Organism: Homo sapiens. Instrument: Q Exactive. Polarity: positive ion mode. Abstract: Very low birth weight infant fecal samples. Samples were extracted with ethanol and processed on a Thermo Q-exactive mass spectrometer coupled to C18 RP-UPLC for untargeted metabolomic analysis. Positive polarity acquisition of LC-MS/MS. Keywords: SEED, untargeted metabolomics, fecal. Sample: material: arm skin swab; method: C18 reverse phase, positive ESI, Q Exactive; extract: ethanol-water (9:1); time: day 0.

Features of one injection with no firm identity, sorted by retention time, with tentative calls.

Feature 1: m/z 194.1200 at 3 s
194.118 100 precursor
170.973 17
142.978 11
141.970 8
135.044 55 C8H7O2+ (C3H9N lost)
133.086 8
107.049 9 C7H7O+ (C4H9NO lost)
105.070 10 C8H9+ (C3H7NO2 lost)
89.060 44
58.066 16 C3H8N+
ID: Likely formula C11H15NO2 ([M+H]+, ion C11H16NO2+).

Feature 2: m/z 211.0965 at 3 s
168.077 4
150.064 11
149.060 100 C9H9O2+ (C2H6O2 lost)
135.116 4
133.101 4 C10H13+ (CH2O4 lost)
109.101 8 C8H13+
105.034 63 C7H5O+
99.044 4
95.086 4
95.049 8 C6H7O+
ID: Tentatively 2-(2-Hydroxyethoxy)ethyl benzoate, O=C(OCCOCCO)c1ccccc1 or a related isomer (C11H14O4, [M+H]+).
Structure candidates for C11H14O4 [M+H]+, most likely first: 2-(2-Hydroxyethoxy)ethyl benzoate, O=C(OCCOCCO)c1ccccc1, p=43%; something else, p=57%

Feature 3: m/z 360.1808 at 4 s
331.677 8
233.731 8
232.928 9
163.075 100 C10H11O2+
149.060 46 C9H9O2+
105.033 47 C7H5O+
91.038 7 C3H7O3+
73.029 10 C3H5O2+
ID: Tentatively Di(propylene glycol) dibenzoate, CC(COCC(C)OC(=O)c1ccccc1)OC(=O)c1ccccc1 or a related isomer (C20H22O5, [M+NH4]+). Likely class: Benzene and substituted derivatives.
Structure candidates for C20H22O5 [M+NH4]+, most likely first: Di(propylene glycol) dibenzoate, CC(COCC(C)OC(=O)c1ccccc1)OC(=O)c1ccccc1, p=46%; 2-(2-benzoyloxypropoxy)propyl benzoate, CC(COC(=O)c1ccccc1)OCC(C)OC(=O)c1ccccc1, p=16%; 2-(1-benzoyloxypropan-2-yloxy)propyl benzoate, CC(COC(=O)c1ccccc1)OC(C)COC(=O)c1ccccc1, p=10%; 3-(3-benzoyloxypropoxy)propyl benzoate, O=C(OCCCOCCCOC(=O)c1ccccc1)c1ccccc1, p=8%; something else, p=20%

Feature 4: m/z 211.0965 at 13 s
151.112 2
150.063 10
149.060 100 C9H9O2+ (C2H6O2 lost)
109.101 3
106.037 5
105.034 55 C7H5O+
99.044 3
95.086 3
95.049 3
87.044 3
ID: Tentatively 2-(2-Hydroxyethoxy)ethyl benzoate, O=C(OCCOCCO)c1ccccc1 or a related isomer (C11H14O4, [M+H]+). Likely class: Benzene and substituted derivatives.
Structure candidates for C11H14O4 [M+H]+, most likely first: 2-(2-Hydroxyethoxy)ethyl benzoate, O=C(OCCOCCO)c1ccccc1, p=44%; something else, p=56%

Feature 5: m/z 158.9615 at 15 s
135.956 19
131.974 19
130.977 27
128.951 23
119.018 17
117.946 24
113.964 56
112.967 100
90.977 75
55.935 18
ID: Reads as inorganic or metal-containing ion.

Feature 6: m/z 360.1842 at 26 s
329.083 11
203.053 11
163.075 74 C10H11O2+
163.060 19 C6H11O5+
145.049 79 C6H9O4+
127.039 69 C6H7O3+
105.034 33 C7H5O+
97.028 33 C5H5O2+
85.029 100 C4H5O2+
69.034 11 C4H5O+
ID: Ion formula probably C13H30NO10+. A better scan would help confirm this.

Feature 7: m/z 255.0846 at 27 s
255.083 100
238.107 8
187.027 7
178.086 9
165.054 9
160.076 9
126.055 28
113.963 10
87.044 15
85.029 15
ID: Small ions: 87.044 C4H7O2+, 85.029 C4H5O2+.

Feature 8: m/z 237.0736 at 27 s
237.072 100 precursor
201.076 38 C9H13O5+ (CHNa lost)
183.102 28
173.012 37
165.056 34 C9H9O3+ (CH5NaO2 lost)
155.070 29 C8H11O3+ (C2H3NaO2 lost)
143.034 36 C6H7O4+ (C4H7NaO lost)
137.060 32 C8H9O2+
99.044 26 C5H7O2+
87.044 60 C4H7O2+
ID: Ion formula probably C10H14NaO5+. This ion alone may not settle the call.
